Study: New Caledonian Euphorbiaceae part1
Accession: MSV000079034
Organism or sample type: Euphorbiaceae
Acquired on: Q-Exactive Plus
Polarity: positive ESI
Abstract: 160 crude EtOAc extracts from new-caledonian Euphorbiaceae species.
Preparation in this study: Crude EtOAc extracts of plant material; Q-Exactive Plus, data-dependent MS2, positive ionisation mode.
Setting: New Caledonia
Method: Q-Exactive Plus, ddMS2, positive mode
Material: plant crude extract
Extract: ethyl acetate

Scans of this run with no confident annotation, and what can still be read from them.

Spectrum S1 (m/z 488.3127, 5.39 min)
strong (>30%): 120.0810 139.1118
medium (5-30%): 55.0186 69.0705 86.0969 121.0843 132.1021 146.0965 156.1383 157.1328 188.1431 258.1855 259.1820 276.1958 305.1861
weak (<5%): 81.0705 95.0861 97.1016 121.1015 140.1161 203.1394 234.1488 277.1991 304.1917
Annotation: Fragments with one fitting formula: 156.1383 C9H18NO+, 146.0965 C10H12N+, 139.1118 C9H15O+, 132.1021 C6H14NO2+, 120.0810 C8H10N+, 86.0969 C5H12N+, 69.0705 C5H9+, 55.0186 C3H3O+.

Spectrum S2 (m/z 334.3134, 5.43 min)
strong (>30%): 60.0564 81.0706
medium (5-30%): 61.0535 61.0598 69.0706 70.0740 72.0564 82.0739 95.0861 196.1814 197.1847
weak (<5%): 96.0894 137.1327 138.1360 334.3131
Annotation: Fragments with one fitting formula: 95.0861 C7H11+, 81.0706 C6H9+, 69.0706 C5H9+.

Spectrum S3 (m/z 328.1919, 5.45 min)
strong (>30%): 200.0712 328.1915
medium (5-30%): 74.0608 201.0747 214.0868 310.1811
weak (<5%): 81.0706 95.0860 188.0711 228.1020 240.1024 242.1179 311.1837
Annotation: Fragments with one fitting formula: 74.0608 C3H8NO+.

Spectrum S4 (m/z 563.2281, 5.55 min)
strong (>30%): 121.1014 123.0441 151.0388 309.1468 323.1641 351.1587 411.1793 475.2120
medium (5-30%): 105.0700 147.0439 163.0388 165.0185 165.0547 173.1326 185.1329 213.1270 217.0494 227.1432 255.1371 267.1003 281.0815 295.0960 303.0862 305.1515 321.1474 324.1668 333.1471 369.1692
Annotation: Fragments with one fitting formula: 173.1326 C13H17+, 123.0441 C7H7O2+, 105.0700 C8H9+.

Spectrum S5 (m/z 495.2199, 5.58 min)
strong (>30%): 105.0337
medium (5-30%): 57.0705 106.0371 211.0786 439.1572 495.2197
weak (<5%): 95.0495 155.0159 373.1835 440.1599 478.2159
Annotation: Fragments with one fitting formula: 57.0705 C4H9+.

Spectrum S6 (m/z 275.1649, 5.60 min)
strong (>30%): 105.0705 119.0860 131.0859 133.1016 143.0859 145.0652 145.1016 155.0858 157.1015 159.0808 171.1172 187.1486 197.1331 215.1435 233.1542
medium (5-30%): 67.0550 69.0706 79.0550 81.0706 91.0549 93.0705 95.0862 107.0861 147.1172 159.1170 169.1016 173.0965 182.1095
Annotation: Fragments with one fitting formula: 171.1172 C13H15+, 169.1016 C13H13+, 159.1170 C12H15+, 157.1015 C12H13+, 155.0858 C12H11+, 145.1016 C11H13+, 143.0859 C11H11+, 131.0859 C10H11+, 119.0860 C9H11+, 107.0861 C8H11+, 105.0705 C8H9+, 95.0862 C7H11+, 93.0705 C7H9+, 91.0549 C7H7+, 81.0706 C6H9+, 79.0550 C6H7+, 69.0706 C5H9+, 67.0550 C5H7+.

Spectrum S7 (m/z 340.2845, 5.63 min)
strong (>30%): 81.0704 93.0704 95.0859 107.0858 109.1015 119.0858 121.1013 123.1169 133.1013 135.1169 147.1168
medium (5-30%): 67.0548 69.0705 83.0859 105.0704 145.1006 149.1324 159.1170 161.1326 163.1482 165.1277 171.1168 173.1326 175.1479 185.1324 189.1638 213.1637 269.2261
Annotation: Fragments with one fitting formula: 165.1277 C11H17O+, 163.1482 C12H19+, 149.1324 C11H17+, 119.0858 C9H11+, 109.1015 C8H13+, 107.0858 C8H11+, 105.0704 C8H9+, 95.0859 C7H11+, 93.0704 C7H9+, 83.0859 C6H11+, 81.0704 C6H9+, 69.0705 C5H9+, 67.0548 C5H7+.

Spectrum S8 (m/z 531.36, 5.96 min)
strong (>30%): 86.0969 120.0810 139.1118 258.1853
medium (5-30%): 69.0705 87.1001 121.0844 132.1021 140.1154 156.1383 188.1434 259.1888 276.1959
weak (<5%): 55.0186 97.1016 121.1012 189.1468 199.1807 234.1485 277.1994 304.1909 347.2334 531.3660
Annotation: Tentative composition C30H48N3O5+. The selected precursor is its M+1 isotope peak.

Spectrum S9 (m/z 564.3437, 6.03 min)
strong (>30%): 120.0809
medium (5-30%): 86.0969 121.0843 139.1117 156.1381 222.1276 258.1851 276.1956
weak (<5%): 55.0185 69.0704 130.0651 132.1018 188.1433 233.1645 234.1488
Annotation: Fragments with one fitting formula: 120.0809 C8H10N+, 86.0969 C5H12N+.

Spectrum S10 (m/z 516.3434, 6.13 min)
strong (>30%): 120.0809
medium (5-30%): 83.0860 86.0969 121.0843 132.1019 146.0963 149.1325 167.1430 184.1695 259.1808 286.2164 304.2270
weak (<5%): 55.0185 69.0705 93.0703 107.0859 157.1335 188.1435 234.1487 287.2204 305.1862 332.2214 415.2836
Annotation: Fragments with one fitting formula: 149.1325 C11H17+, 146.0963 C10H12N+, 132.1019 C6H14NO2+, 120.0809 C8H10N+, 86.0969 C5H12N+, 83.0860 C6H11+.

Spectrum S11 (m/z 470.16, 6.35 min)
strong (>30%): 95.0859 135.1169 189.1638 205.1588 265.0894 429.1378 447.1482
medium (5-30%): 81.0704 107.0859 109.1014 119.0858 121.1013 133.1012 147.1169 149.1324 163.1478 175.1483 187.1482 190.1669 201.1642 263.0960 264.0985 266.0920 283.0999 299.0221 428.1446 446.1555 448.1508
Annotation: Fragments with one fitting formula: 163.1478 C12H19+, 149.1324 C11H17+, 119.0858 C9H11+, 109.1014 C8H13+, 107.0859 C8H11+, 95.0859 C7H11+, 81.0704 C6H9+.

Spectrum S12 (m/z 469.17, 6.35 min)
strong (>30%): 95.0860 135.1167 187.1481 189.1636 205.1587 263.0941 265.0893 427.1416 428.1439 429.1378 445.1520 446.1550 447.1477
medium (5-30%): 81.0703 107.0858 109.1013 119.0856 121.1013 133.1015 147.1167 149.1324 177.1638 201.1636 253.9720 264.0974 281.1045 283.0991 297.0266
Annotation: Fragments with one fitting formula: 149.1324 C11H17+, 119.0856 C9H11+, 109.1013 C8H13+, 107.0858 C8H11+, 95.0860 C7H11+, 81.0703 C6H9+.

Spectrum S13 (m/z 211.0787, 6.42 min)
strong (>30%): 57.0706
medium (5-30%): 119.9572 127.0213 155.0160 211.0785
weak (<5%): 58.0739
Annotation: Fragments with one fitting formula: 57.0706 C4H9+.

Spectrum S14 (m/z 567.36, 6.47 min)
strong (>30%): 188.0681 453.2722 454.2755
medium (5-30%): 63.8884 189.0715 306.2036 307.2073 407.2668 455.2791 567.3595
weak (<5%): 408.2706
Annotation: Likely formula C31H49N3O5 ([M+Na]+, ion C31H49N3NaO5+). The selected precursor is its M+1 isotope peak.

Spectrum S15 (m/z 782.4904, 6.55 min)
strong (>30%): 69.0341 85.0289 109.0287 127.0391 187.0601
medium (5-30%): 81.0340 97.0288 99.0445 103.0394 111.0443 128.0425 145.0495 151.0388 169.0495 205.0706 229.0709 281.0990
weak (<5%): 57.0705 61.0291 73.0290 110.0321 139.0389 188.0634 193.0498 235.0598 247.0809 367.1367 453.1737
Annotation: Fragments with one fitting formula: 127.0391 C6H7O3+, 111.0443 C6H7O2+, 109.0287 C6H5O2+, 103.0394 C4H7O3+, 99.0445 C5H7O2+, 97.0288 C5H5O2+, 85.0289 C4H5O2+, 81.0340 C5H5O+, 69.0341 C4H5O+.

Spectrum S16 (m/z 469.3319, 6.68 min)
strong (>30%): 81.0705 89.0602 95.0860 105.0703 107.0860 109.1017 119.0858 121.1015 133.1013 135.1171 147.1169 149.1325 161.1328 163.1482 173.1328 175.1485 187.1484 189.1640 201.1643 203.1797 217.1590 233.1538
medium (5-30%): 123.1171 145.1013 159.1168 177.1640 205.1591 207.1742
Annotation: Fragments with one fitting formula: 173.1328 C13H17+, 163.1482 C12H19+, 161.1328 C12H17+, 159.1168 C12H15+, 149.1325 C11H17+, 145.1013 C11H13+, 119.0858 C9H11+, 109.1017 C8H13+, 107.0860 C8H11+, 105.0703 C8H9+, 95.0860 C7H11+, 89.0602 C4H9O2+, 81.0705 C6H9+.

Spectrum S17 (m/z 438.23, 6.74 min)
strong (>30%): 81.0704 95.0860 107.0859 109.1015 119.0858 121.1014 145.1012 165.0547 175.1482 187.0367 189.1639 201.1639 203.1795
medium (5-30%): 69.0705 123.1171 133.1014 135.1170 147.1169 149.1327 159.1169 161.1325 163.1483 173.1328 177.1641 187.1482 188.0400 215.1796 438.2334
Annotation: Fragments with one fitting formula: 173.1328 C13H17+, 163.1483 C12H19+, 161.1325 C12H17+, 159.1169 C12H15+, 149.1327 C11H17+, 145.1012 C11H13+, 119.0858 C9H11+, 109.1015 C8H13+, 107.0859 C8H11+, 95.0860 C7H11+, 81.0704 C6H9+, 69.0705 C5H9+.

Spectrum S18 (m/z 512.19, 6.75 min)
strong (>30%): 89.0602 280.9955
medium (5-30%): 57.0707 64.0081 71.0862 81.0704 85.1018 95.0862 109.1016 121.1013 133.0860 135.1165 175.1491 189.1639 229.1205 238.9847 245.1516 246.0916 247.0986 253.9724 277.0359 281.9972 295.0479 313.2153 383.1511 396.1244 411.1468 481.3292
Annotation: Fragments with one fitting formula: 109.1016 C8H13+, 95.0862 C7H11+, 89.0602 C4H9O2+, 85.1018 C6H13+, 81.0704 C6H9+, 71.0862 C5H11+, 57.0707 C4H9+.

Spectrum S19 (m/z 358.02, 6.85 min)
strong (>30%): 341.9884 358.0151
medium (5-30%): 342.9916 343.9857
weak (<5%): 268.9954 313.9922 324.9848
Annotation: Likely inorganic or metal-containing ion.
